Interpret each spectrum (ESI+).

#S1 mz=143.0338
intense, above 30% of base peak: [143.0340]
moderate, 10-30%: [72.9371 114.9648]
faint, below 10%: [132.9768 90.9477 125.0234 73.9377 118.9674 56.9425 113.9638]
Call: C6H7O4+; most likely C6H6O4 as [M+H]+. No structure assigned. It comes off at 0.2 min.

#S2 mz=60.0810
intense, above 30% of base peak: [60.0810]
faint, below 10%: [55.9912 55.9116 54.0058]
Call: Tentative composition C3H10N+. Possibly formed in the source. It comes off at 0.2 min.

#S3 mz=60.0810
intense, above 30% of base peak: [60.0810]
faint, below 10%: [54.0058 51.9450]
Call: Tentative composition C3H10N+. Possibly formed in the source. It comes off at 0.9 min.

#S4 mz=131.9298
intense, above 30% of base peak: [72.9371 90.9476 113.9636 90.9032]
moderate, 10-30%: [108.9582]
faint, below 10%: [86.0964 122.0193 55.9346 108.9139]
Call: Reads as inorganic or metal-containing ion. It comes off at 1.0 min.

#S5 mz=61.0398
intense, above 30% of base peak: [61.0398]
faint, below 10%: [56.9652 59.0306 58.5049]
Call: Tentative composition CH5N2O+. This ion alone may not settle the call. It comes off at 1.4 min.

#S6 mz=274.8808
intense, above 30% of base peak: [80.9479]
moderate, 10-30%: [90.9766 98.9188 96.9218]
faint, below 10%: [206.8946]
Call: Reads as inorganic or metal-containing ion. It comes off at 1.5 min.

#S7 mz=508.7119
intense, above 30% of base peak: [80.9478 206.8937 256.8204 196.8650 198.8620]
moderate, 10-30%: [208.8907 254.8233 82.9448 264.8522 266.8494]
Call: Reads as inorganic or metal-containing ion. It comes off at 1.5 min.

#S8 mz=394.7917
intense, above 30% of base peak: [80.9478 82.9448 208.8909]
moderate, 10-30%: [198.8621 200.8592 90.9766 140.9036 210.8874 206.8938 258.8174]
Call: Reads as inorganic or metal-containing ion. It comes off at 1.5 min.

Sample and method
Organism or sample type: Homo sapiens
Sample: method: LC-MS/MS positive, data-dependent MS2 setting IE1; material: plasma
Dataset: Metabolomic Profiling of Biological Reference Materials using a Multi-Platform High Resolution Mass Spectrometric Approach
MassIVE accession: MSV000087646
